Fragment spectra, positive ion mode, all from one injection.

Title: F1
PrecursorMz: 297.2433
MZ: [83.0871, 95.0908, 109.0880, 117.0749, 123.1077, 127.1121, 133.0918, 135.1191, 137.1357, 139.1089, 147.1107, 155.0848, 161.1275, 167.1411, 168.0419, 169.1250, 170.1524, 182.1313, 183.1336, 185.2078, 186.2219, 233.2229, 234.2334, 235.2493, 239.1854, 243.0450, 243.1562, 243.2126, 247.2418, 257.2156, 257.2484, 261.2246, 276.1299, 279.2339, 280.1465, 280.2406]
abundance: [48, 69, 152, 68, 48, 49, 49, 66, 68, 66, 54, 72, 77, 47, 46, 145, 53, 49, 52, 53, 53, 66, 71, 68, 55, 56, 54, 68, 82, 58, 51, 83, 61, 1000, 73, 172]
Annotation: Tentative composition C18H33O3+. Observed at 6.3 min.
Peaks:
m/z 83.0871 C6H11+
m/z 127.1121 C8H15O+
m/z 167.1411 C11H19O+
m/z 243.2126 C18H27+ (loss of 3 H2O)
m/z 279.2339 C18H31O2+ (loss of H2O)

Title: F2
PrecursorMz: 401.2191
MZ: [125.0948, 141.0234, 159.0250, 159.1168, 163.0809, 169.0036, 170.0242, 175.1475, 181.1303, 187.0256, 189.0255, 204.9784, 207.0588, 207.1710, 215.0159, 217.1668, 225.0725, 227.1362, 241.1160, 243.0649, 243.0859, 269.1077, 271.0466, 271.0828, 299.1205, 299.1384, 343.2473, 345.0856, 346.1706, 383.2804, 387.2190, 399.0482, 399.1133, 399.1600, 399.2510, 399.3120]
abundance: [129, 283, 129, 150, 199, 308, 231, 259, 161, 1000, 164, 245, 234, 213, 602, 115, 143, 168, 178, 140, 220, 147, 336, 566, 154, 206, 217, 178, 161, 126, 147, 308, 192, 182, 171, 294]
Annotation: Ion formula C20H33O8+; adduct and structure open. A better scan would help confirm this. Some main peaks are unassigned, so the spectrum may be mixed. Observed at 6.3 min.

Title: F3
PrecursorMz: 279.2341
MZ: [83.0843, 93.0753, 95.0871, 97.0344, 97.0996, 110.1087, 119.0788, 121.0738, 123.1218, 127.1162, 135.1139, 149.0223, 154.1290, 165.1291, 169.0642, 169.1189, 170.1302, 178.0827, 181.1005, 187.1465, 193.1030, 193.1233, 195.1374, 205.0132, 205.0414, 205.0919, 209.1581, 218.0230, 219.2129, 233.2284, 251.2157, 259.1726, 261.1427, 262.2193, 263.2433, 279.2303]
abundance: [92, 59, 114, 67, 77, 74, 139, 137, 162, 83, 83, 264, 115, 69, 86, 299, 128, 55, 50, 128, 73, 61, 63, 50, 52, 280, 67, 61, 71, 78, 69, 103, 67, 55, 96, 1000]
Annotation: Tentative composition C18H31O2+. A better scan would help confirm this. Observed at 6.3 min.

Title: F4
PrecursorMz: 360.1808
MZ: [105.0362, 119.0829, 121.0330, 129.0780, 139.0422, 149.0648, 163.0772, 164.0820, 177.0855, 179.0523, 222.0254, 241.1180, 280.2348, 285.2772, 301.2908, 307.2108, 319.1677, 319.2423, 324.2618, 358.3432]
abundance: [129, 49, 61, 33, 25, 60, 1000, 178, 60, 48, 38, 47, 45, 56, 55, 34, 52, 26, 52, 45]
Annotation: Likely formula C20H22O5 ([M+NH4]+, ion C20H26NO5+). Likely class: Benzene and substituted derivatives. A better scan would help confirm this. Observed at 6.3 min.
Structure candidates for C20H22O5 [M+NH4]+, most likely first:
Di(propylene glycol) dibenzoate, CC(COCC(C)OC(=O)c1ccccc1)OC(=O)c1ccccc1, p=0.27
2-(2-benzoyloxypropoxy)propyl benzoate, CC(COC(=O)c1ccccc1)OCC(C)OC(=O)c1ccccc1, p=0.11
3-(3-benzoyloxypropoxy)propyl benzoate, O=C(OCCCOCCCOC(=O)c1ccccc1)c1ccccc1, p=0.07
2-(1-benzoyloxypropan-2-yloxy)propyl benzoate, CC(COC(=O)c1ccccc1)OC(C)COC(=O)c1ccccc1, p=0.06
not listed, p=0.49
Peaks:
m/z 163.0772 C10H11O2+

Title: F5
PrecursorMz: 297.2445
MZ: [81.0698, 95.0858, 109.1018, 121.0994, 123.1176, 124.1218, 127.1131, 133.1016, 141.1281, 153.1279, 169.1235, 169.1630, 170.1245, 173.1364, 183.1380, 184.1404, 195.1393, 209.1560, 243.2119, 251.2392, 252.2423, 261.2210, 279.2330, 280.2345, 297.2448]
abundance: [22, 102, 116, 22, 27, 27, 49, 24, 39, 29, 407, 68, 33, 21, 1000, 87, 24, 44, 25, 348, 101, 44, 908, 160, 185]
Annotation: Likely formula C18H32O3 ([M+H]+, ion C18H33O3+). Observed at 6.3 min.
Peaks:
m/z 95.0858 C7H11+
m/z 109.1018 C8H13+
m/z 127.1131 C8H15O+
m/z 169.1235 C10H17O2+
m/z 183.1380 C11H19O2+
m/z 209.1560 C13H21O2+ (loss of C5H12O)
m/z 251.2392 C17H31O+ (loss of CH2O2)
m/z 261.2210 C18H29O+ (loss of 2 H2O)
m/z 279.2330 C18H31O2+ (loss of H2O)
m/z 297.2448 precursor

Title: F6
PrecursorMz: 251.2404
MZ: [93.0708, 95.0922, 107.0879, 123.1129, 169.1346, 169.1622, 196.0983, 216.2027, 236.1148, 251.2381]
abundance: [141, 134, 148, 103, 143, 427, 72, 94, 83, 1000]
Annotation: Mass differences fit H2O + NH3 to 216.2027. Fragments with one fitting formula: 93.0708 C7H9+. Observed at 6.4 min.

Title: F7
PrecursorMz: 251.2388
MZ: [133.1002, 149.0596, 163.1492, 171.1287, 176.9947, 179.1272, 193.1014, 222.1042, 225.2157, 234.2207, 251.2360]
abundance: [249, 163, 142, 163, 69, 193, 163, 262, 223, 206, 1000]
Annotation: Tentative composition C17H31O+. A better scan would help confirm this. Observed at 6.4 min.

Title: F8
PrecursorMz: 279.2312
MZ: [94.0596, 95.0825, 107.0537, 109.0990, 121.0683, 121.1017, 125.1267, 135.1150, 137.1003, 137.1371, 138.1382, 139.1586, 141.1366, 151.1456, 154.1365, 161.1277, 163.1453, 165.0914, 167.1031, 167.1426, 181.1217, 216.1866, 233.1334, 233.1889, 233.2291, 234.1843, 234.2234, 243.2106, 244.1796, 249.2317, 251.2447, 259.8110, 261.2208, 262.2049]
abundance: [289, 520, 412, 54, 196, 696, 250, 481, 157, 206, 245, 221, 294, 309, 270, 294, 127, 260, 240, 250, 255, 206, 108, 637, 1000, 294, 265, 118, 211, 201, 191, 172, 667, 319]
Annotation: Mass differences fit NH3 to 262.2049, H2O to 261.2208, 2 H2O to 243.2106, C2H6O to 233.1889. Fragments with one fitting formula: 121.1017 C9H13+. Observed at 6.4 min.

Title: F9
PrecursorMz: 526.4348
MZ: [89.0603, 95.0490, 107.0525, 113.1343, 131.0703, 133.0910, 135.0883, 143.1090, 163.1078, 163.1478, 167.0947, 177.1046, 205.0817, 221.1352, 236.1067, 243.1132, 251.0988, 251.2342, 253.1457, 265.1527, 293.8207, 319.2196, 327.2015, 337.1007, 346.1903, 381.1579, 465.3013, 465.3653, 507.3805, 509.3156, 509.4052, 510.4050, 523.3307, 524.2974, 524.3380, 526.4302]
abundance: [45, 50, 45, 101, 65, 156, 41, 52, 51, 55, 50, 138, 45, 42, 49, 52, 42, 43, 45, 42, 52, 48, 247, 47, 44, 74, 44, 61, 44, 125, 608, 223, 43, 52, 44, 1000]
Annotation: Tentative composition C27H60NO8+. A better scan would help confirm this. Observed at 6.6 min.
Peaks:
m/z 95.0490 C6H7O+
m/z 113.1343 C8H17+
m/z 131.0703 C6H11O3+
m/z 163.1478 C12H19+
m/z 251.2342 C17H31O+
m/z 327.2015 C14H31O8+
m/z 509.4052 C27H57O8+ (loss of NH3)
m/z 510.4050 C26H56NO8+ (loss of CH4)
m/z 526.4302 precursor

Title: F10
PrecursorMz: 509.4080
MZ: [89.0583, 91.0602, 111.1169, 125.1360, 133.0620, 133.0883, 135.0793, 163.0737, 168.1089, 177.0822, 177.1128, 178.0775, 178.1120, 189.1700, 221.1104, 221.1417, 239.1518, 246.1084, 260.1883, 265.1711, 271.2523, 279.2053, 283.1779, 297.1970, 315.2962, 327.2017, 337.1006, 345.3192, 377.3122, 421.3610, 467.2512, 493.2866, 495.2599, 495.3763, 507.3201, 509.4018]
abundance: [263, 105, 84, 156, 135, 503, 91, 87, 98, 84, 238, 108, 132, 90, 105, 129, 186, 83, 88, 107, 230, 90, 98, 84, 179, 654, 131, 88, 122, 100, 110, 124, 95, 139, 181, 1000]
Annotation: Tentative composition C27H57O8+. A better scan would help confirm this. Observed at 6.6 min.

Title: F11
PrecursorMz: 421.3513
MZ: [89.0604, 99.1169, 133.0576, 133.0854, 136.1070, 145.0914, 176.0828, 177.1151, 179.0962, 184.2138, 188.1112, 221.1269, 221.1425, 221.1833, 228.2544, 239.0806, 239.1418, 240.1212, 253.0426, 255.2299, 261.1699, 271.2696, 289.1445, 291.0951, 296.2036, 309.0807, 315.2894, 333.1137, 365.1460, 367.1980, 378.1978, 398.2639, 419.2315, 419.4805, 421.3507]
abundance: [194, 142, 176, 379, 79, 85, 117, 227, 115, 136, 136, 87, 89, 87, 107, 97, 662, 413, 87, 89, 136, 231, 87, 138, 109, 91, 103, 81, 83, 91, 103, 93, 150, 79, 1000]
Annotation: Ion formula C23H49O6+; adduct and structure open. A better scan would help confirm this. Some main peaks are unassigned, so the spectrum may be mixed. Observed at 6.6 min.

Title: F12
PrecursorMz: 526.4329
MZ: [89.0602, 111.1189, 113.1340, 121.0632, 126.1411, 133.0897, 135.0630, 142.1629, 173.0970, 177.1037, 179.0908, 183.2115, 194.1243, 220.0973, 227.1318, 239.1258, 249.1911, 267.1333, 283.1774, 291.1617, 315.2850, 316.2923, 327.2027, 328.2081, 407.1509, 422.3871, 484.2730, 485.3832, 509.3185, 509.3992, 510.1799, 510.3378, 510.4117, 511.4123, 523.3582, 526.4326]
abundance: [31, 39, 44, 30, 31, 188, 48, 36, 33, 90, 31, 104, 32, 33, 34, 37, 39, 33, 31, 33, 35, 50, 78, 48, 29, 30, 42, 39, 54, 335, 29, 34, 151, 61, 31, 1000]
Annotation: Tentative composition C27H60NO8+. Likely class: Organooxygen compounds. A better scan would help confirm this. Observed at 6.6 min.
Peaks:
m/z 113.1340 C8H17+
m/z 121.0632 C8H9O+
m/z 173.0970 C12H13O+
m/z 179.0908 C7H15O5+
m/z 183.2115 C13H27+
m/z 239.1258 C13H19O4+
m/z 327.2027 C14H31O8+
m/z 509.3992 C27H57O8+ (loss of NH3)
m/z 526.4326 precursor

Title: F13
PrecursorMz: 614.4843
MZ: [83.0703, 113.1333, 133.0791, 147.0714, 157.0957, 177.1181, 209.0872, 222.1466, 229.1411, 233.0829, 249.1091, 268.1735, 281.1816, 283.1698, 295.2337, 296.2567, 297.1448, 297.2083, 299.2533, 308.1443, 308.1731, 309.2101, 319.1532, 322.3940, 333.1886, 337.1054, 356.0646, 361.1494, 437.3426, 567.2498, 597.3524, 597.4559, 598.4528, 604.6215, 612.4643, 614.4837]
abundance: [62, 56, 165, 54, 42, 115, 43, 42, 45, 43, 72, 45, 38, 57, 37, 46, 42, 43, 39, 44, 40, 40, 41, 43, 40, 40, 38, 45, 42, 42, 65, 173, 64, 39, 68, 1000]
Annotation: Tentative composition C31H68NO10+. A better scan would help confirm this. Observed at 6.6 min.

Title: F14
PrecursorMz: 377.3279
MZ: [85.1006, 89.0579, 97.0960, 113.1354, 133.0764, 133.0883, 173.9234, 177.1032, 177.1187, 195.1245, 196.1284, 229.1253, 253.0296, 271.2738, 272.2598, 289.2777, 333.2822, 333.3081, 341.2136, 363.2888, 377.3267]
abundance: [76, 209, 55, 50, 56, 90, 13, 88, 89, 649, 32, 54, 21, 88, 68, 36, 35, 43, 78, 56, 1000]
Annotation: Likely formula C21H44O5 ([M+H]+, ion C21H45O5+). A better scan would help confirm this. Observed at 6.6 min.
Structure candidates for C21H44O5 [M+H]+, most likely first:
2-[2-[2-(2-tridecoxyethoxy)ethoxy]ethoxy]ethanol, CCCCCCCCCCCCCOCCOCCOCCOCCO, p=0.31
1-[2-[2-[2-(2-pentoxyethoxy)ethoxy]ethoxy]ethoxy]octane, CCCCCCCCOCCOCCOCCOCCOCCCCC, p=0.05
2-[2-[2-(2-tridecan-7-yloxyethoxy)ethoxy]ethoxy]ethanol, CCCCCCC(CCCCCC)OCCOCCOCCOCCO, p=0.05
2-[2-[2-(2-tridecan-6-yloxyethoxy)ethoxy]ethoxy]ethanol, CCCCCCCC(CCCCC)OCCOCCOCCOCCO, p=0.04
1-[2-[2-[2-(2-hexoxyethoxy)ethoxy]ethoxy]ethoxy]heptane, CCCCCCCOCCOCCOCCOCCOCCCCCC, p=0.03
not listed, p=0.52
Peaks:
m/z 85.1006 C6H13+
m/z 195.1245 C8H19O5+
m/z 377.3267 precursor

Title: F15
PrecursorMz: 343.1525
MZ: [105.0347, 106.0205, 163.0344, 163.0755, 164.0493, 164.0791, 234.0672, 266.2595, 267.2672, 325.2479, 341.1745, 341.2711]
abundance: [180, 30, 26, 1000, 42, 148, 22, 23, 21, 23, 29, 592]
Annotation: Likely Di(propylene glycol) dibenzoate, CC(COCC(C)OC(=O)c1ccccc1)OC(=O)c1ccccc1 (C20H22O5, [M+H]+). A better scan would help confirm this. Observed at 6.6 min.
Structure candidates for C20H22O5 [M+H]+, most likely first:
Di(propylene glycol) dibenzoate, CC(COCC(C)OC(=O)c1ccccc1)OC(=O)c1ccccc1, p=0.78
not listed, p=0.22
Peaks:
m/z 105.0347 C7H5O+ benzoyl
m/z 163.0755 C10H11O2+

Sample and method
Source given for the study: environmental samples
MS platform: maXis
Sample metadata: material: soil swab near human cadaver; treatment: cadaver decomposition; setting: temperate forest facility; method: reverse phase C18, positive ESI, maXis II
Study: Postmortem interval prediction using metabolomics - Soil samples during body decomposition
